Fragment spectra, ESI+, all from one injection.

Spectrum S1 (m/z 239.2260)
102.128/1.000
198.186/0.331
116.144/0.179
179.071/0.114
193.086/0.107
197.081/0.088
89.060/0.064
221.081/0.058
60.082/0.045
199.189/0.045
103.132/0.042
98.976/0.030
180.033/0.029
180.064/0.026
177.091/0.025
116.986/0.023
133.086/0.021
No formula scored well. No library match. tR 1.8 min.

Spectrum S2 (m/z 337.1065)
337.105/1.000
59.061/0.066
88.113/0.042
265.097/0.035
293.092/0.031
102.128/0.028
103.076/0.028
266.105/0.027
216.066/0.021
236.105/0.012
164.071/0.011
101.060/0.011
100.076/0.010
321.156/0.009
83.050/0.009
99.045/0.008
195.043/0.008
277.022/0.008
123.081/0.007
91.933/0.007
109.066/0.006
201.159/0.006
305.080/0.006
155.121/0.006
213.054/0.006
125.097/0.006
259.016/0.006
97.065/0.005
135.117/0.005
Best ion formula, uncertain: C15H22KO6+. Another ion of the same compound would help confirm this. tR 1.8 min.

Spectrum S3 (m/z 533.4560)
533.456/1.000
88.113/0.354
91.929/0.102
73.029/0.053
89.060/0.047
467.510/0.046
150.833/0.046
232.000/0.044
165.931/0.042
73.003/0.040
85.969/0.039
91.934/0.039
Composition C32H62NaO4+; not identified further. Another ion of the same compound would help confirm this. tR 1.5 min.

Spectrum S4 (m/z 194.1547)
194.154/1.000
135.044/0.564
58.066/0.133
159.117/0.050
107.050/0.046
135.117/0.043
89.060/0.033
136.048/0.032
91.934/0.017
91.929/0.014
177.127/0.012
C12H20NO+; most likely C12H19NO as [M+H]+. No structure assigned. tR 1.5 min.

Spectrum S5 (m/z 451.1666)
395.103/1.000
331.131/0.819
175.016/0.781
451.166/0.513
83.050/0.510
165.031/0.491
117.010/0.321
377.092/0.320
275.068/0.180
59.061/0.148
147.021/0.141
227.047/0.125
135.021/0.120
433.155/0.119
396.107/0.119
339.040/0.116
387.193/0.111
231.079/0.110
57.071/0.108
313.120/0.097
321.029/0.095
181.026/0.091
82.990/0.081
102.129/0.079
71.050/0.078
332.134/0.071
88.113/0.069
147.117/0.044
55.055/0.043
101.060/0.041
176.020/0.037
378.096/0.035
Neutral losses: H2O to 433.155. Best ion formula, uncertain: C19H33O8P2+. Estimated probability 0.61. tR 1.8 min.

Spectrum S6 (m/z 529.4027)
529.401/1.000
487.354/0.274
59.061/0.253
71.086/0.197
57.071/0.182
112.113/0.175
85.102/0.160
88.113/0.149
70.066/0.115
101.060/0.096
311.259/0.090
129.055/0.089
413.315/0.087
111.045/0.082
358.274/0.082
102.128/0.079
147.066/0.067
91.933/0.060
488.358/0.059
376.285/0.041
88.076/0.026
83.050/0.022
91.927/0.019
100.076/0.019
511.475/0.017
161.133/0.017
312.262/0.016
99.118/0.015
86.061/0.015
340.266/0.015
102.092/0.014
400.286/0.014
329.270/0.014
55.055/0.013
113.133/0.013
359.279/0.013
C32H53N2O4+; most likely C32H53N2O4 as [M]+. No structure assigned. Class: Steroids and steroid derivatives. Estimated probability 0.85. tR 1.8 min.
Structure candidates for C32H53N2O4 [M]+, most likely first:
0.30 Rocuronium, C=CC[N+]1(C2CC3C4CCC5CC(O)C(N6CCOCC6)CC5(C)C4CCC3(C)C2OC(C)=O)CCCC1
0.26 C=CC[N+]1(C2CC3C4CCC5CC(OC(C)=O)C(N6CCOCC6)CC5(C)C4CCC3(C)C2O)CCCC1
0.06 C=CC[N+]1(C2(N3CCOCC3)CC3(C)C(CCC4C3CCC3(C)C(OC(C)=O)CCC43)CC2O)CCCC1
0.38 other

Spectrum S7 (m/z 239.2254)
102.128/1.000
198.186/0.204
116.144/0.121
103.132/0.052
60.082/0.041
Low-mass fragments fit 116.144 C7H18N+, 102.128 C6H16N+. No formula scored well. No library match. tR 1.5 min.

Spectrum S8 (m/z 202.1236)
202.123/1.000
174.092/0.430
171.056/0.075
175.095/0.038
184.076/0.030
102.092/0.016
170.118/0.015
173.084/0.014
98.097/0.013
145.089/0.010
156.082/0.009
Best ion formula, uncertain: C13H16NO+. Estimated probability 0.58. tR 1.9 min.
Structure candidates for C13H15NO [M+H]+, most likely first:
0.37 6-ethoxy-2,4-dimethylquinoline, CCOc1ccc2nc(C)cc(C)c2c1
0.63 other

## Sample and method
MS platform: Q-Exactive
Preparation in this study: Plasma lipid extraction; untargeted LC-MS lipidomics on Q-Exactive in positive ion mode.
Sample: run type: pooled QC
Study: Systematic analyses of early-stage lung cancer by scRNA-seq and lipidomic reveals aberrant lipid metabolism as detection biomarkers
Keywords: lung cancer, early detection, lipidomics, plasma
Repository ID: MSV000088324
